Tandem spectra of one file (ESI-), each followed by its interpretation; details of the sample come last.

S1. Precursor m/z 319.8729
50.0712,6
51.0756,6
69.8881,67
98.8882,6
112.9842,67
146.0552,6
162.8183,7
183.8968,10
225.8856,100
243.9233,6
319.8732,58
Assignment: Likely inorganic or metal-containing ion. Confidence 0.80. Eluted at 25.9 min. Collision energy 21.5.

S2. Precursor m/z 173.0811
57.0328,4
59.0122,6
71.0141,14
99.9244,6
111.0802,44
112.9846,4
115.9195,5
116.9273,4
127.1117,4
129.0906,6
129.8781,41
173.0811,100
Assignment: No confident match or formula. The spectrum may be mixed. Eluted at 25.9 min. Collision energy 21.5.

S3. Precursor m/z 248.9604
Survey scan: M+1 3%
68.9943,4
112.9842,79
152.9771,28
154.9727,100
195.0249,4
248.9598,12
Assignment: Likely inorganic or metal-containing ion. Confidence 0.80. Eluted at 26.0 min. Collision energy 21.5.

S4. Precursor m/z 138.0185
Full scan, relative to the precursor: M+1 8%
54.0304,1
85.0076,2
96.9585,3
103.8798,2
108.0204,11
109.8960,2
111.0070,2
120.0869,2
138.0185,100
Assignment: Neutral losses: HCN to 111.0070. Eluted at 26.1 min. Collision energy 21.5.

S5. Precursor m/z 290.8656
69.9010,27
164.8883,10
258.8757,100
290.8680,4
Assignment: Likely inorganic or metal-containing ion. A better scan would help confirm this. Confidence 0.78. Eluted at 26.1 min. Collision energy 21.5.

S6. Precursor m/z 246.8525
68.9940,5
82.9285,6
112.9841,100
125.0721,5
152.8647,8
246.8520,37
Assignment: Likely inorganic or metal-containing ion. Confidence 0.80. Eluted at 25.9 min. Collision energy 21.5.

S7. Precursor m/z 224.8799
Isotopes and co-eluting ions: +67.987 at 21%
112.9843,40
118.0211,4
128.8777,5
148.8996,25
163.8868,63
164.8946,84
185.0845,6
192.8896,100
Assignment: Likely inorganic or metal-containing ion. Confidence 0.80. Eluted at 25.9 min. Collision energy 21.5.

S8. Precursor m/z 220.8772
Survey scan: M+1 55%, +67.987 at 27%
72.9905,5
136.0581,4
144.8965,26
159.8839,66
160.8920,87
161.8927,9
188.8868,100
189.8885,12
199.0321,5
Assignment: Likely inorganic or metal-containing ion. Confidence 0.80. Eluted at 26.0 min. Collision energy 21.5.

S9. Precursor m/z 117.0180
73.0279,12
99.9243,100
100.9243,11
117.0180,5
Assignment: Likely inorganic or metal-containing ion. Confidence 0.80. The spectrum may be mixed. Eluted at 26.0 min. Collision energy 21.5.

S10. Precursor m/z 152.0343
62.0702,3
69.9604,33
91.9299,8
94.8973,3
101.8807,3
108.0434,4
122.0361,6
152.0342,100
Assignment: Likely inorganic or metal-containing ion. A better scan would help confirm this. Confidence 0.78. Eluted at 26.0 min. Collision energy 21.5.

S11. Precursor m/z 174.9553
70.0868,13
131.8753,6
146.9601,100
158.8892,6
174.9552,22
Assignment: Likely inorganic or metal-containing ion. A better scan would help confirm this. Confidence 0.78. Eluted at 26.1 min. Collision energy 21.5.

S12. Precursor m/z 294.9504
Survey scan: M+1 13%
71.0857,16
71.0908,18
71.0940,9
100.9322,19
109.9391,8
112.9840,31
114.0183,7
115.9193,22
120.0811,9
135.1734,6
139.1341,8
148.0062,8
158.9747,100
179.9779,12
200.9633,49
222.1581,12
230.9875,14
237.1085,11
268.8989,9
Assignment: Likely inorganic or metal-containing ion. Confidence 0.80. Eluted at 25.9 min. Collision energy 21.5.

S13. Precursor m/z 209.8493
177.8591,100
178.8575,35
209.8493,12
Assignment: Likely inorganic or metal-containing ion. A better scan would help confirm this. Confidence 0.78. Eluted at 26.1 min. Collision energy 21.5.

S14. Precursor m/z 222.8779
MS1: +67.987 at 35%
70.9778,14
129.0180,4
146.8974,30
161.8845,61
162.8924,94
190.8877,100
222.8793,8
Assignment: Likely inorganic or metal-containing ion. Confidence 0.80. Eluted at 26.0 min. Collision energy 21.5.

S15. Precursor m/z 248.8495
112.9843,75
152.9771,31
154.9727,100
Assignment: Likely inorganic or metal-containing ion. Confidence 0.80. The spectrum may be mixed. Eluted at 25.9 min. Collision energy 21.5.

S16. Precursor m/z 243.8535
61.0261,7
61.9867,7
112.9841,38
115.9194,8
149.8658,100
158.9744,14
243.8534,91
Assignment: Likely inorganic or metal-containing ion. Confidence 0.80. Eluted at 25.9 min. Collision energy 21.5.

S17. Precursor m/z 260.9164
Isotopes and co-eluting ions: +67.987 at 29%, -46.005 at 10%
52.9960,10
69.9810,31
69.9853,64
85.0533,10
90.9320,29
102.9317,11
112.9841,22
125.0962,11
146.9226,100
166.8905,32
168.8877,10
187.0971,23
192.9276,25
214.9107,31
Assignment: Likely inorganic or metal-containing ion. Confidence 0.80. Eluted at 25.9 min. Collision energy 21.5.

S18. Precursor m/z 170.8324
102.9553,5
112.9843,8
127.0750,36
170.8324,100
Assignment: Likely inorganic or metal-containing ion. A better scan would help confirm this. Confidence 0.78. The spectrum may be mixed. Eluted at 26.1 min. Collision energy 21.5.

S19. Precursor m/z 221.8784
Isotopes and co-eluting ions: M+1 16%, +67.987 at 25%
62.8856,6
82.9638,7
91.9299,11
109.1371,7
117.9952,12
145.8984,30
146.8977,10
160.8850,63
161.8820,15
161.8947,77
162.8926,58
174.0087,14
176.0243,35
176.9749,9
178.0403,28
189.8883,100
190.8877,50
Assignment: Likely inorganic or metal-containing ion. Confidence 0.80. Eluted at 26.0 min. Collision energy 21.5.

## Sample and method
Source: Solanum lycopersicum
MS platform: Thermo Q Exactive Plus Orbitrap
Preparation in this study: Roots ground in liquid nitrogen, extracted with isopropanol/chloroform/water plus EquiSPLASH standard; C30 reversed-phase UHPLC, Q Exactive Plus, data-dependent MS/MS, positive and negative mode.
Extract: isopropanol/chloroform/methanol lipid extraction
Method: C30 reversed phase, negative mode
Strain: Moneymaker
Material: roots
Treatment: hypoxia (48 h waterlogging)
Study: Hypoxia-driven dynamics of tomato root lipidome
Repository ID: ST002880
